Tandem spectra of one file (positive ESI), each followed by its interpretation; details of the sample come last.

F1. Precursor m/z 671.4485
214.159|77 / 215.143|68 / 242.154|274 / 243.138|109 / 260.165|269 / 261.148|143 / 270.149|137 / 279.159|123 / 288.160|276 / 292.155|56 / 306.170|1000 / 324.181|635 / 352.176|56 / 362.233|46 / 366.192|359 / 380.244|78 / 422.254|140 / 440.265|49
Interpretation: Formula candidates: C35H63N2O10+ (100% of fragment height). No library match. Elutes at 11.1 min.

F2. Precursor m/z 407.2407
95.086|17 C7H11+ / 109.102|12 C8H13+ / 123.080|25 C8H11O+ / 145.101|9 / 149.024|241 C8H5O3+ / 153.091|15 C9H13O2+ / 154.200|9 / 157.050|54 C7H9O4+ / 161.109|10 / 165.979|11 / 167.035|15 C8H7O4+ / 193.097|12 / 240.036|11 / 242.126|11 / 295.115|86 C13H20NaO6+ / 347.259|17 / 351.178|13 C17H28NaO6+ / 407.241|1000 C21H36NaO6+ (precursor)
Interpretation: Ion formula probably C21H36NaO6+. Confidence 0.81. Elutes at 11.0 min.

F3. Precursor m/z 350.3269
85.101|66 C6H13+ / 89.060|720 / 107.070|53 C4H11O3+ / 133.086|167 / 151.097|1000 C6H15O4+ / 333.300|68 C19H41O4+
Interpretation: [M+NH4]+ of C19H40O4; a weak lead is 2-[2-(2-tridecoxyethoxy)ethoxy]ethanol, CCCCCCCCCCCCCOCCOCCOCCO or something close to it. Confidence 0.50. Elutes at 11.1 min.
Ranked candidates for C19H40O4 [M+NH4]+: 50% 2-[2-(2-tridecoxyethoxy)ethoxy]ethanol, CCCCCCCCCCCCCOCCOCCOCCO; 9% 2-[2-(2-tridecan-2-yloxyethoxy)ethoxy]ethanol, CCCCCCCCCCCC(C)OCCOCCOCCO; 41% something else

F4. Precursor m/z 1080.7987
81.070|52 C6H9+ / 87.044|121 C4H7O2+ / 97.065|52 C6H9O+ / 99.080|201 C6H11O+ / 101.096|113 C6H13O+ / 115.076|394 C6H11O2+ / 117.091|1000 C6H13O2+ / 157.123|120 C9H17O2+ / 159.138|65 C9H19O2+ / 175.133|379 C9H19O3+ / 233.175|167 C12H25O4+ / 447.348|124 C28H47O4+ / 448.350|41
Interpretation: Tentatively CC(O)COC(C)COC(C)COC(C)COC(C)COC(C)COC(C)COC(C)COC(C)COC(C)COC(C)COC(C)COC(C)COC(C)COC(C)COC(C)COC(C)COC(C)CO (C54H110O19, [M+NH4]+). Confidence 0.64. Elutes at 11.1 min.
Ranked candidates for C54H110O19 [M+NH4]+: 64% CC(O)COC(C)COC(C)COC(C)COC(C)COC(C)COC(C)COC(C)COC(C)COC(C)COC(C)COC(C)COC(C)COC(C)COC(C)COC(C)COC(C)COC(C)CO; 36% something else

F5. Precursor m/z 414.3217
100.039|214 / 102.055|457 / 136.112|516 / 137.116|306 / 155.107|247 C9H15O2+ / 164.107|226 C10H14NO+ / 168.102|226 C9H14NO2+ / 172.061|1000 C7H10NO4+ / 182.118|494 C10H16NO2+ / 183.121|375 / 190.071|252 C7H12NO5+ / 210.113|664 C11H16NO3+ / 211.116|599 / 228.123|933 C11H18NO4+ / 229.127|792 / 267.178|281 / 284.186|269 C15H26NO4+ / 333.242|804 C21H33O3+
Interpretation: Ion formula C23H44NO5+; adduct and structure open. A better scan would help confirm this. Confidence 0.95. Elutes at 11.2 min.

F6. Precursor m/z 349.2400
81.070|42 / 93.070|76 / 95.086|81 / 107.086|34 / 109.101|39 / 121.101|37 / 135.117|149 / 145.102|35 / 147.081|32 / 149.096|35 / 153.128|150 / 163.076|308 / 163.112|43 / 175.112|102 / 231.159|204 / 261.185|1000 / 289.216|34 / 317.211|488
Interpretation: Fragments with one fitting formula: 135.117 C10H15+, 95.086 C7H11+, 93.070 C7H9+. No formula scored well. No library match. Elutes at 11.0 min.

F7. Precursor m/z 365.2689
81.070|89 C6H9+ / 89.060|48 / 93.070|85 C7H9+ / 95.086|47 C7H11+ / 107.086|48 C8H11+ / 117.055|173 C5H9O3+ / 118.058|89 / 121.101|130 C9H13+ / 137.097|35 / 147.117|34 / 149.096|345 C10H13O+ / 151.112|42 C10H15O+ / 153.128|97 C10H17O+ / 163.112|200 C11H15O+ / 179.091|43 / 181.123|98 C11H17O2+ / 333.242|1000 C21H33O3+ / 365.267|36 C22H37O4+ (precursor)
Interpretation: Likely formula C22H36O4 ([M+H]+, ion C22H37O4+). Confidence 0.74. Elutes at 11.2 min.

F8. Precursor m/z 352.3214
81.070|435 C6H9+ / 83.086|195 C6H11+ / 89.059|58 / 93.070|101 C7H9+ / 95.086|579 C7H11+ / 97.101|133 C7H13+ / 107.086|101 C8H11+ / 109.101|347 C8H13+ / 121.101|131 C9H13+ / 123.117|211 C9H15+ / 135.117|113 C10H15+ / 137.133|87 C10H17+ / 149.133|73 C11H17+ / 173.133|61 C13H17+ / 307.299|84 C21H39O+ / 317.284|165 C22H37O+ / 335.295|1000 C22H39O2+ / 352.322|252 C22H42NO2+ (precursor)
Interpretation: A weak lead: FA 22:3, C22H38O2, [M+NH4]+. Confidence 0.55. Elutes at 11.0 min.

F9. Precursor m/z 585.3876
153.055|50 C8H9O3+ / 171.066|105 C8H11O4+ / 205.170|75 C13H21N2+ / 216.139|73 C14H18NO+ / 234.149|113 C14H20NO2+ / 237.110|84 C11H18NaO4+ / 244.132|54 / 262.144|173 C15H20NO3+ / 280.154|311 C15H22NO4+ / 289.191|127 C17H25N2O2+ / 293.172|171 / 317.186|120 C18H25N2O3+ / 322.164|80 / 335.196|182 C18H27N2O4+ / 354.228|50 C19H32NO5+ / 361.237|48 / 421.257|825 C22H38NaO6+ / 585.388|1000 C32H54N2NaO6+ (precursor)
Interpretation: Ion formula probably C32H54N2NaO6+. This ion alone may not settle the call. Confidence 0.88. Elutes at 11.2 min.

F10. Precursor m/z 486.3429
110.060|138 C6H8NO+ / 128.071|96 C6H10NO2+ / 156.066|323 C7H10NO3+ / 192.138|78 C12H18NO+ / 193.142|70 / 212.129|81 C11H18NO3+ / 236.128|56 C13H18NO3+ / 240.123|148 C12H18NO4+ / 254.139|102 C13H20NO4+ / 255.143|54 / 258.133|161 C12H20NO5+ / 264.124|94 C14H18NO4+ / 265.126|133 / 282.133|103 / 283.137|137 / 296.185|145 C16H26NO4+ / 314.196|412 C16H28NO5+ / 426.322|1000 C24H44NO5+
Interpretation: Likely formula C26H47NO7 ([M+H]+, ion C26H48NO7+). Likely class: Carboxylic acids and derivatives. Confidence 0.79. Elutes at 11.0 min.

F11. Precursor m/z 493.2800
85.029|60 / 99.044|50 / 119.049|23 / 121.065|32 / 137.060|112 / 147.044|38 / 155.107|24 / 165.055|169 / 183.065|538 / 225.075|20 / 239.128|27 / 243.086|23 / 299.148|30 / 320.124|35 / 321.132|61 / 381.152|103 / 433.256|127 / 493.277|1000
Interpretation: Fragments with one fitting formula: 121.065 C8H9O+, 99.044 C5H7O2+, 85.029 C4H5O2+. No formula scored well. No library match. Elutes at 11.0 min.

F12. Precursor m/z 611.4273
188.144|24 / 189.127|62 C13H17O+ / 190.160|40 C13H20N+ / 207.138|23 / 216.139|137 C14H18NO+ / 217.124|44 C14H17O2+ / 218.154|24 / 234.149|185 C14H20NO2+ / 235.133|83 C14H19O3+ / 244.134|132 C15H18NO2+ / 262.144|167 C15H20NO3+ / 280.154|1000 C15H22NO4+ / 298.164|87 C15H24NO5+ / 322.165|21 / 336.217|136 C19H30NO4+ / 354.228|250 C19H32NO5+ / 396.239|24 / 447.347|44 C28H47O4+
Interpretation: Ion formula probably C33H59N2O8+. Confidence 0.53. Elutes at 11.1 min.

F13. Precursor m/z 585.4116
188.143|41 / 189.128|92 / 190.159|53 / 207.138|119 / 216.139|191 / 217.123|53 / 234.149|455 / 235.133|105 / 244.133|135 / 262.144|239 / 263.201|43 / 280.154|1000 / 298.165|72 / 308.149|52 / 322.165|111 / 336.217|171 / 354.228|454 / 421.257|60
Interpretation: Formula candidates: C31H57N2O8+ (95% of fragment height). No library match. Elutes at 11.1 min.

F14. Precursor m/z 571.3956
108.044|64 C6H6NO+ / 133.101|38 / 161.133|118 C12H17+ / 162.091|24 / 202.123|30 / 204.139|72 C13H18NO+ / 205.123|229 C13H17O2+ / 220.133|67 C13H18NO2+ / 248.128|969 C14H18NO3+ / 266.139|1000 C14H20NO4+ / 284.149|334 C14H22NO5+ / 308.149|71 C16H22NO5+ / 322.200|64 / 326.161|44 C16H24NO6+ / 340.213|28 / 447.351|33 / 511.367|25 / 571.389|102 C30H55N2O8+ (precursor)
Interpretation: Ion formula probably C30H55N2O8+. Confidence 0.79. Elutes at 11.1 min.

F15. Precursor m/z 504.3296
107.049|17 C7H7O+ / 162.128|22 C11H16N+ / 163.112|46 C11H15O+ / 181.123|14 C11H17O2+ / 190.123|85 C12H16NO+ / 208.133|46 C12H18NO2+ / 216.100|37 C11H15NNaO2+ / 218.118|29 C13H16NO2+ / 236.128|117 C13H18NO3+ / 241.107|16 C12H17O5+ / 249.110|17 C12H18NaO4+ / 254.139|152 C13H20NO4+ / 305.172|38 C16H26NaO4+ / 332.183|102 C17H27NNaO4+ / 388.246|40 C21H35NNaO4+ / 392.205|67 C19H31NNaO6+ / 444.309|201 C25H43NNaO4+ / 504.330|1000 C27H47NNaO6+ (precursor)
Interpretation: Ion formula probably C27H47NNaO6+. Confidence 0.61. Elutes at 11.1 min.

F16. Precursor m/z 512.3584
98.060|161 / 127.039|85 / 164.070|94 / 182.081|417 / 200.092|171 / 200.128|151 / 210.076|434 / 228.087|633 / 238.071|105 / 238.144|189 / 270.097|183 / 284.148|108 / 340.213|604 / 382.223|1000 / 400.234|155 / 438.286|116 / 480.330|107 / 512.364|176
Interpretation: Fragments with one fitting formula: 127.039 C6H7O3+, 98.060 C5H8NO+. No formula scored well. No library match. Elutes at 11.1 min.

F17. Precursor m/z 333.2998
85.101|115 C6H13+ / 89.060|1000 / 107.070|76 C4H11O3+ / 133.086|142 / 151.097|564 C6H15O4+
Interpretation: [M+H]+ of C19H40O4; a weak lead is 2-[2-(2-tridecoxyethoxy)ethoxy]ethanol, CCCCCCCCCCCCCOCCOCCOCCO or something close to it. Likely class: Organooxygen compounds. Confidence 0.62. Elutes at 11.1 min.
Ranked candidates for C19H40O4 [M+H]+: 62% 2-[2-(2-tridecoxyethoxy)ethoxy]ethanol, CCCCCCCCCCCCCOCCOCCOCCO; 4% 2-[2-[2-(11-methyldodecoxy)ethoxy]ethoxy]ethanol, CC(C)CCCCCCCCCCOCCOCCOCCO; 34% something else

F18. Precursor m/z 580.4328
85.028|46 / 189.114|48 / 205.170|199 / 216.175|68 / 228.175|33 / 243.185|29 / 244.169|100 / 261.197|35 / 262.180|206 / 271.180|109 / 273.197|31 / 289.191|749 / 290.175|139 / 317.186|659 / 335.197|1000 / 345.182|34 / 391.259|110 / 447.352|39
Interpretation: Formula candidates: C32H58N3O6+ (95% of fragment height). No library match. Elutes at 11.2 min.

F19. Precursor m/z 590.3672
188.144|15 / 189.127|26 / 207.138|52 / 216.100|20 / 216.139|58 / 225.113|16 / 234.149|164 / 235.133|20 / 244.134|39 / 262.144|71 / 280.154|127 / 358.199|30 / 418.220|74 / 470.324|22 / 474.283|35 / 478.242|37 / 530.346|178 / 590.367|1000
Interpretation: Neutral losses: C2H4O2 to 530.346. Formula candidates: C26H57NO11P+ (100% of fragment height); C31H53NNaO8+ (100% of fragment height). If right, neutral C26H56NO11P, [M+H]+. If C26H57NO11P+: main product ions: 530.346 C24H53NO9P+, 478.242 C18H41NO11P+, 474.283 C20H45NO9P+, 470.324 C22H49NO7P+, 418.220 C16H37NO9P+, 358.199 C14H33NO7P+, 280.154 C15H22NO4+, 262.144 C15H20NO3+, 244.134 C15H18NO2+, 235.133 C14H19O3+, 234.149 C14H20NO2+, 225.113 C12H17O4+, 216.139 C14H18NO+, 216.100 C6H19NO5P+, 207.138 C13H19O2+, 189.127 C13H17O+, 188.144 C13H18N+. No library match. Elutes at 11.1 min.

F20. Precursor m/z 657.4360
83.049|107 C5H7O+ / 101.060|59 C5H9O2+ / 107.049|195 C7H7O+ / 149.060|119 C9H9O2+ / 159.081|34 / 161.081|59 C7H13O4+ / 163.112|357 C11H15O+ / 219.175|133 C15H23O+ / 267.123|1000 C14H19O5+ / 292.154|88 / 323.185|844 C18H27O5+ / 379.248|32 / 415.176|412 C23H27O7+ / 433.186|147 C23H29O8+ / 471.238|285 C27H35O7+ / 489.249|39 / 527.301|263 C31H43O7+ / 583.364|29
Interpretation: Tentatively CC(C)(C)c1cc(CCC(=O)OCC(CO)(CO)COC(=O)CCc2cc(C(C)(C)C)c(O)c(C(C)(C)C)c2)cc(C(C)(C)C)c1O (C39H60O8, [M+H]+). Confidence 0.62. Elutes at 11.0 min.
Ranked candidates for C39H60O8 [M+H]+: 62% CC(C)(C)c1cc(CCC(=O)OCC(CO)(CO)COC(=O)CCc2cc(C(C)(C)C)c(O)c(C(C)(C)C)c2)cc(C(C)(C)C)c1O; 7% CC(C)(C)c1cc(CCC(=O)OCC(C)(COC(=O)CCc2cc(C(C)(C)C)c(O)c(C(C)(C)C)c2)C(O)O)cc(C(C)(C)C)c1O; 31% something else

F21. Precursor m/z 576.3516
81.031|29 C3H6NaO+ / 108.045|28 C6H6NO+ / 161.133|63 C12H17+ / 169.048|37 C6H10NaO4+ / 205.123|89 C13H17O2+ / 211.097|75 C11H15O4+ / 224.102|32 / 237.110|312 C11H18NaO4+ / 248.128|313 C14H18NO3+ / 263.127|25 C13H20NaO4+ / 266.139|508 C14H20NO4+ / 284.149|59 C14H22NO5+ / 293.172|276 C15H26NaO4+ / 308.148|30 C14H23NNaO5+ / 421.256|96 C22H38NaO6+ / 435.272|47 C23H40NaO6+ / 516.330|26 C28H47NNaO6+ / 576.351|1000 C30H51NNaO8+ (precursor)
Interpretation: Ion formula probably C30H51NNaO8+. This ion alone may not settle the call. Confidence 0.70. Elutes at 11.1 min.

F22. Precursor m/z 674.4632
83.049|93 C5H7O+ / 101.060|50 C5H9O2+ / 107.049|116 C7H7O+ hydroxybenzyl / 149.060|93 C9H9O2+ / 159.081|27 / 161.081|37 / 163.112|249 C11H15O+ / 219.175|128 C15H23O+ / 267.123|1000 C14H19O5+ / 323.185|964 C18H27O5+ / 379.248|50 C22H35O5+ / 415.176|418 / 433.186|263 C23H29O8+ / 471.238|347 / 489.249|208 C27H37O8+ / 527.301|417 / 545.312|61 C31H45O8+ / 583.364|39
Interpretation: [M+NH4]+ of C39H60O8, probably CC(C)(C)c1cc(CCC(=O)OCC(CO)(CO)COC(=O)CCc2cc(C(C)(C)C)c(O)c(C(C)(C)C)c2)cc(C(C)(C)C)c1O. Likely class: Benzene and substituted derivatives. Confidence 0.77. Elutes at 11.0 min.
Ranked candidates for C39H60O8 [M+NH4]+: 77% CC(C)(C)c1cc(CCC(=O)OCC(CO)(CO)COC(=O)CCc2cc(C(C)(C)C)c(O)c(C(C)(C)C)c2)cc(C(C)(C)C)c1O; 23% something else

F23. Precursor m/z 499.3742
107.049|58 C7H7O+ / 121.101|27 / 124.112|31 / 145.101|31 / 147.117|30 / 162.128|60 C11H16N+ / 163.112|143 C11H15O+ / 180.138|29 / 181.122|48 C11H17O2+ / 190.123|266 C12H16NO+ / 191.107|32 / 208.133|174 C12H18NO2+ / 209.117|44 C12H17O3+ / 218.118|94 C13H16NO2+ / 236.128|573 C13H18NO3+ / 254.139|1000 C13H20NO4+ / 310.201|177 C17H28NO4+ / 447.347|24
Interpretation: Ion formula probably C27H51N2O6+. Confidence 0.61. Elutes at 11.1 min.

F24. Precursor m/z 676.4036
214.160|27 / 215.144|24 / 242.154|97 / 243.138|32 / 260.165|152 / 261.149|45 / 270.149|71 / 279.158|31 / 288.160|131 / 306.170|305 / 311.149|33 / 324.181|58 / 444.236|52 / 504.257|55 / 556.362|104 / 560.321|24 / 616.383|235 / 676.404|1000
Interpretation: Neutral losses: C2H4O2 to 616.383. Formula candidates: C30H63NO13P+ (100% of fragment height). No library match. Elutes at 11.1 min.

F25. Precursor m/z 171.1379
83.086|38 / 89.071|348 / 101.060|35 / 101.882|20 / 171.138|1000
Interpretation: Likely formula C10H18O2 ([M+H]+, ion C10H19O2+). Elutes at 11.2 min.

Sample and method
Source: Pseudo-nitzschia delicatissima
Mass spectrometer: Q-Exactive
Extract: filtered (DOM)
Material: culture dissolved organic matter
Data set: Pseudonitzschia Metabolomes
Keywords: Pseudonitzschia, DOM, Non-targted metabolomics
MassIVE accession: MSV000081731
